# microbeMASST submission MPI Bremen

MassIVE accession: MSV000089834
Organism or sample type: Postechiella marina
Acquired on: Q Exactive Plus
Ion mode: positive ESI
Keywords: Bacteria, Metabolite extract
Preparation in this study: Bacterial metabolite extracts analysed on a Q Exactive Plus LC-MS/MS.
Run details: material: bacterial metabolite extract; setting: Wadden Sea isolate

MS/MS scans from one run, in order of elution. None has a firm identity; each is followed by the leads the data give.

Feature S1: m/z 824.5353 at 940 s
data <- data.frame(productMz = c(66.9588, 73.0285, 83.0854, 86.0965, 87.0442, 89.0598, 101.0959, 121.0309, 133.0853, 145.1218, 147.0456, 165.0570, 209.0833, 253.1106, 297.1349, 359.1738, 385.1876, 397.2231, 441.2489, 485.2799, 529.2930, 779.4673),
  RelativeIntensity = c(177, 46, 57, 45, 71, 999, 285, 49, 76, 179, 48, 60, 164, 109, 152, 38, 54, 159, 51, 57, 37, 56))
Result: Fragments with one fitting formula: 89.0598 C4H9O2+, 87.0442 C4H7O2+, 83.0854 C6H11+.

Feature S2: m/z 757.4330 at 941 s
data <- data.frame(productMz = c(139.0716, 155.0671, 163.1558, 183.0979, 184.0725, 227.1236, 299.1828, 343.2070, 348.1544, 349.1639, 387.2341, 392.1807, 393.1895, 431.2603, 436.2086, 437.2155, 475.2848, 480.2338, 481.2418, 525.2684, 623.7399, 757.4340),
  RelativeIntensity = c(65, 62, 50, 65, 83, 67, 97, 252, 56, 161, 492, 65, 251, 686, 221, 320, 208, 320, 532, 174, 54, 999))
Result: Fragments with one fitting formula: 163.1558 C6H19N4O+.

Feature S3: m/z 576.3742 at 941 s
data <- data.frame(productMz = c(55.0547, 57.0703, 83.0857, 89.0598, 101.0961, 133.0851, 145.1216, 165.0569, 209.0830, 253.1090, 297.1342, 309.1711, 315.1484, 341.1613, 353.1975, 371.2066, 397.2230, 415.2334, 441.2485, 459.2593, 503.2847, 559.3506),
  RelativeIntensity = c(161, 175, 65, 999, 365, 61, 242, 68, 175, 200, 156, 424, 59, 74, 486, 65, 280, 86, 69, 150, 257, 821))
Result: Likely formula C26H54O10S ([M+NH4]+, ion C26H58NO10S+).
Annotated peaks: 55.0547 C4H7+ | 57.0703 C4H9+ | 83.0857 C6H11+ | 89.0598 C4H9O2+ | 101.0961 C6H13O+ | 133.0851 C6H13O3+ | 145.1216 C8H17O2+ | 209.0830 C8H17O4S+ | 253.1090 C10H21O5S+ | 309.1711 C14H29O5S+ | 371.2066 C16H35O7S+ | 415.2334 C18H39O8S+ | 459.2593 C20H43O9S+ | 503.2847 C22H47O10S+ (C4H11N lost) | 559.3506 C26H55O10S+ (NH3 lost)

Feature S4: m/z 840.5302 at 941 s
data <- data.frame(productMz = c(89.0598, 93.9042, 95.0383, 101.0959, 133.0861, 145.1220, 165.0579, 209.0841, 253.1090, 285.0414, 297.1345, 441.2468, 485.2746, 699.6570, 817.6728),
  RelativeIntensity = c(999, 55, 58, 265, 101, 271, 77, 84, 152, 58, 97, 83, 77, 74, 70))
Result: Fragments with one fitting formula: 133.0861 C6H13O3+, 89.0598 C4H9O2+.

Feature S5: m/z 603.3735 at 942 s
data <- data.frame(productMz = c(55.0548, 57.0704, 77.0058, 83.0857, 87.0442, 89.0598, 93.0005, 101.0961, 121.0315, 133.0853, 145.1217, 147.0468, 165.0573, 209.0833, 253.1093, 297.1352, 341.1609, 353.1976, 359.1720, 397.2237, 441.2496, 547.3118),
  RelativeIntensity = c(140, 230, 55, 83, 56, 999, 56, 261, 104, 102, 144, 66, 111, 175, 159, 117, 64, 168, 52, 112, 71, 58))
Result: Fragments with one fitting formula: 101.0961 C6H13O+, 89.0598 C4H9O2+, 87.0442 C4H7O2+, 83.0857 C6H11+, 57.0704 C4H9+, 55.0548 C4H7+.

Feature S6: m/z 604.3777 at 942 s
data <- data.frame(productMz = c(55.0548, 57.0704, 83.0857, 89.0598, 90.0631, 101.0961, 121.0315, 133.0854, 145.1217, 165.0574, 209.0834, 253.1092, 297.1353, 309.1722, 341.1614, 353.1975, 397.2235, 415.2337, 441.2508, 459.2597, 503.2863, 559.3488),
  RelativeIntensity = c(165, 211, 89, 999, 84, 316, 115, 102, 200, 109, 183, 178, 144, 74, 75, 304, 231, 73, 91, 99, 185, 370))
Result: Fragments with one fitting formula: 101.0961 C6H13O+, 89.0598 C4H9O2+, 83.0857 C6H11+, 57.0704 C4H9+, 55.0548 C4H7+. Ranked ion formulas (unconfirmed): C34H54NO8+ 0.09.

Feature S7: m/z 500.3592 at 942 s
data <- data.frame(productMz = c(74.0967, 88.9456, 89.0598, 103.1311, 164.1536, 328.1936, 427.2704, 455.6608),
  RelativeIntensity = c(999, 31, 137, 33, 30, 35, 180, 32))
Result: Fragments with one fitting formula: 89.0598 C4H9O2+, 74.0967 C4H12N+.

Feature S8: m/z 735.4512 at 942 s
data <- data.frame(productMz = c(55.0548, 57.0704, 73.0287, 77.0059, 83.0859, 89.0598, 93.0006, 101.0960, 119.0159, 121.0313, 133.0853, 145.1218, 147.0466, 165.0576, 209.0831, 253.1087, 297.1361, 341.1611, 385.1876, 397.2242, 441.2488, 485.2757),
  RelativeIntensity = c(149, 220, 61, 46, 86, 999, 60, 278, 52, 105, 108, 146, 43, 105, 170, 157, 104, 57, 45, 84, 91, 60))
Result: Fragments with one fitting formula: 89.0598 C4H9O2+, 83.0859 C6H11+, 73.0287 C3H5O2+, 57.0704 C4H9+, 55.0548 C4H7+.

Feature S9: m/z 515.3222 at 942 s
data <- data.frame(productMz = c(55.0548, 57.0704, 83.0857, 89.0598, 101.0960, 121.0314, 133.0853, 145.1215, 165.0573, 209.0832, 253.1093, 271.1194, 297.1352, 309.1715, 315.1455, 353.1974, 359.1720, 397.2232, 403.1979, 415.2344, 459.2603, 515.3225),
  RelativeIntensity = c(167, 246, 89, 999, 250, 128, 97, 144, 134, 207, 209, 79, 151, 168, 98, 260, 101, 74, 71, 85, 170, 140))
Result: Tentative composition C24H51O9S+.
Annotated peaks: 55.0548 C4H7+ | 57.0704 C4H9+ | 83.0857 C6H11+ | 89.0598 C4H9O2+ | 101.0960 C6H13O+ | 121.0314 C4H9O2S+ | 133.0853 C6H13O3+ | 145.1215 C8H17O2+ | 165.0573 C6H13O3S+ | 209.0832 C8H17O4S+ | 253.1093 C10H21O5S+ | 271.1194 C10H23O6S+ | 297.1352 C12H25O6S+ | 309.1715 C14H29O5S+ | 315.1455 C12H27O7S+ | 353.1974 C16H33O6S+ | 359.1720 C14H31O8S+ | 397.2232 C18H37O7S+ | 403.1979 C16H35O9S+ | 415.2344 C18H39O8S+ | 459.2603 C20H43O9S+ (C4H8 lost) | 515.3225 C24H51O9S+ precursor

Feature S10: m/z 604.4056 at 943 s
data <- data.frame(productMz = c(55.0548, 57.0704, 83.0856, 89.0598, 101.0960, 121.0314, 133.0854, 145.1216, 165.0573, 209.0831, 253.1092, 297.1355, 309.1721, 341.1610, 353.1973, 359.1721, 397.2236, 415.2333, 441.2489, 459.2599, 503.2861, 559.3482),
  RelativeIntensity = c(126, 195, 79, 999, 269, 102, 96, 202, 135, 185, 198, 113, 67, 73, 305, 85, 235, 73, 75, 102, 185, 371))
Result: Tentative composition C28H62NO10S+. A better scan would help confirm this.
Annotated peaks: 55.0548 C4H7+ | 57.0704 C4H9+ | 83.0856 C6H11+ | 89.0598 C4H9O2+ | 101.0960 C6H13O+ | 121.0314 C4H9O2S+ | 133.0854 C6H13O3+ | 145.1216 C8H17O2+ | 165.0573 C6H13O3S+ | 209.0831 C8H17O4S+ | 253.1092 C10H21O5S+ | 297.1355 C12H25O6S+ | 309.1721 C14H29O5S+ | 359.1721 C14H31O8S+ | 415.2333 C18H39O8S+ | 459.2599 C20H43O9S+ | 503.2861 C22H47O10S+ | 559.3482 C26H55O10S+ (C2H7N lost)

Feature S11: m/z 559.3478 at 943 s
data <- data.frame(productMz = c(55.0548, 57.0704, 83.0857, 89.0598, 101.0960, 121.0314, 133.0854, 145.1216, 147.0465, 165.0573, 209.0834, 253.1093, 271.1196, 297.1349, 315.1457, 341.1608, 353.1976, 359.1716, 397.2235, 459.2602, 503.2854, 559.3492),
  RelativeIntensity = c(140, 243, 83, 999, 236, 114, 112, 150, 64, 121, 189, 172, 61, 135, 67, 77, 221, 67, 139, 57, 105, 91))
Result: Tentative composition C26H55O10S+.
Annotated peaks: 55.0548 C4H7+ | 57.0704 C4H9+ | 83.0857 C6H11+ | 89.0598 C4H9O2+ | 101.0960 C6H13O+ | 121.0314 C4H9O2S+ | 133.0854 C6H13O3+ | 145.1216 C8H17O2+ | 147.0465 C6H11O2S+ | 165.0573 C6H13O3S+ | 209.0834 C8H17O4S+ | 253.1093 C10H21O5S+ | 271.1196 C10H23O6S+ | 297.1349 C12H25O6S+ | 315.1457 C12H27O7S+ | 341.1608 C14H29O7S+ | 353.1976 C16H33O6S+ | 359.1716 C14H31O8S+ | 397.2235 C18H37O7S+ | 459.2602 C20H43O9S+ | 503.2854 C22H47O10S+ (C4H8 lost) | 559.3492 C26H55O10S+ precursor

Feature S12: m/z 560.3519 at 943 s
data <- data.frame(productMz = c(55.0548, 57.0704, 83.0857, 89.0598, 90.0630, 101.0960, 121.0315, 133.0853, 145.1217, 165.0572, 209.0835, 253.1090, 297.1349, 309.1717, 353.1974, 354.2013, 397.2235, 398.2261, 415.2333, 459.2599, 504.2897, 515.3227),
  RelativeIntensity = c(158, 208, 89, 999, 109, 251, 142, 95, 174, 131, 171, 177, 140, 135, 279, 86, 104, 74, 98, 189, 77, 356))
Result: Fragments with one fitting formula: 89.0598 C4H9O2+, 83.0857 C6H11+, 57.0704 C4H9+, 55.0548 C4H7+.

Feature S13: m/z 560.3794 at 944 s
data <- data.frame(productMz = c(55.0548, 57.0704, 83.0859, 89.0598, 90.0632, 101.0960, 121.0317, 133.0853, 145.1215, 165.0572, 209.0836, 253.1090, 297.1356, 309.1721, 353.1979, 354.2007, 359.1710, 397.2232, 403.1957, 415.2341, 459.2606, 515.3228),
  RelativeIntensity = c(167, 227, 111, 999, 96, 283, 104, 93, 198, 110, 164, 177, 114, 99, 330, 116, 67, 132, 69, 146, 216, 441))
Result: Neutral losses: C2H7N to 515.3228. Fragments with one fitting formula: 89.0598 C4H9O2+, 83.0859 C6H11+, 57.0704 C4H9+, 55.0548 C4H7+.

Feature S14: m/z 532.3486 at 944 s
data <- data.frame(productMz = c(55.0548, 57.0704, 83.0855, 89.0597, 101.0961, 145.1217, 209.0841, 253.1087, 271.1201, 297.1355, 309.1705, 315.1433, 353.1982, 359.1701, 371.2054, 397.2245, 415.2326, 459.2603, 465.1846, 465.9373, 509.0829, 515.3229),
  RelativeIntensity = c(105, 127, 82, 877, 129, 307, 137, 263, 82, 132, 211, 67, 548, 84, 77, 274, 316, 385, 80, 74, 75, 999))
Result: Tentative composition C24H54NO9S+.
Annotated peaks: 55.0548 C4H7+ | 57.0704 C4H9+ | 83.0855 C6H11+ | 89.0597 C4H9O2+ | 101.0961 C6H13O+ | 145.1217 C8H17O2+ | 209.0841 C8H17O4S+ | 253.1087 C10H21O5S+ | 271.1201 C10H23O6S+ | 415.2326 C18H39O8S+ | 459.2603 C20H43O9S+ (C4H11N lost) | 515.3229 C24H51O9S+ (NH3 lost)

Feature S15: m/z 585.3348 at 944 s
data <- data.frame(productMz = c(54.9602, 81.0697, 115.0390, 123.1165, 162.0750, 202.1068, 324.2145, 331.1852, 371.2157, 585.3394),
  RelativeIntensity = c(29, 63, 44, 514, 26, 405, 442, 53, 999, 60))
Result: Fragments with one fitting formula: 123.1165 C9H15+, 81.0697 C6H9+. Ranked ion formulas (unconfirmed): C29H49N2O10+ 0.11.

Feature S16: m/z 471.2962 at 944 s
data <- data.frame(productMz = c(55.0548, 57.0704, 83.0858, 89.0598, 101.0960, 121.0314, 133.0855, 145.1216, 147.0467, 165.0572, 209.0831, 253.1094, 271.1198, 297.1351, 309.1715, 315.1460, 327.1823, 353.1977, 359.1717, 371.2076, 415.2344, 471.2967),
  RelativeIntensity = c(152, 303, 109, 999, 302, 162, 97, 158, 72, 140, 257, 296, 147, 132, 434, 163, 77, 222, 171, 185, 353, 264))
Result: Neutral losses: C4H8 to 415.2344. Fragments with one fitting formula: 101.0960 C6H13O+, 89.0598 C4H9O2+, 83.0858 C6H11+, 57.0704 C4H9+, 55.0548 C4H7+.

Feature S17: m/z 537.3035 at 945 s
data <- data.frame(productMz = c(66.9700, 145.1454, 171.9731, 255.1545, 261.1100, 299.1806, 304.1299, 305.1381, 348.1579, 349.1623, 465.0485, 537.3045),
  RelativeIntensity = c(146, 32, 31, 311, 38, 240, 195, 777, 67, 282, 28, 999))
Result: Tentative composition C24H50NaO9S+. Another ion of the same compound would help confirm this.
Annotated peaks: 255.1545 C12H24NaO4+ | 299.1806 C14H28NaO5+ | 305.1381 C12H26NaO5S+ | 537.3045 C24H50NaO9S+ precursor

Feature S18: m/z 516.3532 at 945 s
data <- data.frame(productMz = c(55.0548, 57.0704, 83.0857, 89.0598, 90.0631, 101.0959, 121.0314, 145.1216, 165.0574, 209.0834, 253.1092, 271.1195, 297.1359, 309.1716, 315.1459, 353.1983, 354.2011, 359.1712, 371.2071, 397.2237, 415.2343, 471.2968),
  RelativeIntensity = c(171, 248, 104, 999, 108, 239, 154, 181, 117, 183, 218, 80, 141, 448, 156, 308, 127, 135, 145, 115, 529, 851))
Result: Likely formula C24H50O8S ([M+NH4]+, ion C24H54NO8S+).
Annotated peaks: 55.0548 C4H7+ | 57.0704 C4H9+ | 83.0857 C6H11+ | 89.0598 C4H9O2+ | 101.0959 C6H13O+ | 121.0314 C4H9O2S+ | 145.1216 C8H17O2+ | 165.0574 C6H13O3S+ | 209.0834 C8H17O4S+ | 253.1092 C10H21O5S+ | 271.1195 C10H23O6S+ | 315.1459 C12H27O7S+ | 359.1712 C14H31O8S+ | 371.2071 C16H35O7S+ | 415.2343 C18H39O8S+ | 471.2968 C22H47O8S+ (C2H7N lost)

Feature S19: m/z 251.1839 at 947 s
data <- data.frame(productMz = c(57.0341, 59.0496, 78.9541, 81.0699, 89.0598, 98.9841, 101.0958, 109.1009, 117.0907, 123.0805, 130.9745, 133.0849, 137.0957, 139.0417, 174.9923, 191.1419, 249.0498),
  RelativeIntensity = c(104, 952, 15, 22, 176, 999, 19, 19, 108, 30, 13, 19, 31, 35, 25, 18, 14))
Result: The ion is C12H27O5+. Likely class: Organooxygen compounds.
Annotated peaks: 57.0341 C3H5O+ | 59.0496 C3H7O+ | 89.0598 C4H9O2+ | 117.0907 C6H13O2+

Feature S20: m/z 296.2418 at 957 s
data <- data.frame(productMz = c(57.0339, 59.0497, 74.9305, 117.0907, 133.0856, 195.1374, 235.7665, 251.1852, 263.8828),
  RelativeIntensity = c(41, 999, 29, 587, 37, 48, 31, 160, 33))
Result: Likely formula C14H30O5 ([M+NH4]+, ion C14H34NO5+).
Annotated peaks: 57.0339 C3H5O+ | 59.0497 C3H7O+ | 117.0907 C6H13O2+ | 251.1852 C12H27O5+ (C2H7N lost)
Chance of each structure for C14H30O5 [M+NH4]+: CCOCC(C)OCC(C)OCC(C)OCC(C)O, p=27% | 2-[2-[2-(2-ethoxypropoxy)propoxy]propoxy]propan-1-ol, CCOC(C)COC(C)COC(C)COC(C)CO, p=8% | CCOCCCOCCCOCCCOCCCO (in silico), p=3% | none of these, p=62%

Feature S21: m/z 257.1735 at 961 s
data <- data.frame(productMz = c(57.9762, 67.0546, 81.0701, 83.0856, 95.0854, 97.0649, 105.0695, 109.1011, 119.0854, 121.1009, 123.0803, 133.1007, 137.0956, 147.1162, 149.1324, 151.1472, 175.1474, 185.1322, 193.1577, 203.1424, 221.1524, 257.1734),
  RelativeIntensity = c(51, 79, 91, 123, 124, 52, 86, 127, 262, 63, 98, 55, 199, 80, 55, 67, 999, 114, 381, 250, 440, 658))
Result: Tentatively the lipid FA 14:2;O2 (C14H24O4, [M+H]+).
Annotated peaks: 67.0546 C5H7+ | 81.0701 C6H9+ | 83.0856 C6H11+ | 95.0854 C7H11+ | 97.0649 C6H9O+ | 105.0695 C8H9+ | 109.1011 C8H13+ | 119.0854 C9H11+ | 121.1009 C9H13+ | 123.0803 C8H11O+ | 133.1007 C10H13+ | 137.0956 C9H13O+ | 147.1162 C11H15+ | 149.1324 C11H17+ | 151.1472 C11H19+ | 175.1474 C13H19+ (CH6O4 lost) | 185.1322 C14H17+ (H8O4 lost) | 193.1577 C13H21O+ (CH2O2 + H2O lost) | 203.1424 C14H19O+ (3 H2O lost) | 221.1524 C14H21O2+ (2 H2O lost) | 257.1734 C14H25O4+ precursor

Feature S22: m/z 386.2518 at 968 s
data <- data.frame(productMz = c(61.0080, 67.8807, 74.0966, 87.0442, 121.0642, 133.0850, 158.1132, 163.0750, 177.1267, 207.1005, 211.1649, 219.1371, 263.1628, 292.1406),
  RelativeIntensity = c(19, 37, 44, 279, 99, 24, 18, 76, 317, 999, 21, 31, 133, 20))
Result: Likely Cc1cc(CCC(=O)OCCOCCOCCO)cc(C(C)(C)C)c1O (C20H32O6, [M+NH4]+). Likely class: Benzene and substituted derivatives.
Annotated peaks: 87.0442 C4H7O2+ | 121.0642 C8H9O+ | 163.0750 C10H11O2+ | 177.1267 C12H17O+ (piece *Cc1cc(C)c(O)c(C(C)(C)C)c1) | 207.1005 C12H15O3+
Chance of each structure for C20H32O6 [M+NH4]+: Cc1cc(CCC(=O)OCCOCCOCCO)cc(C(C)(C)C)c1O, p=79% | none of these, p=21%
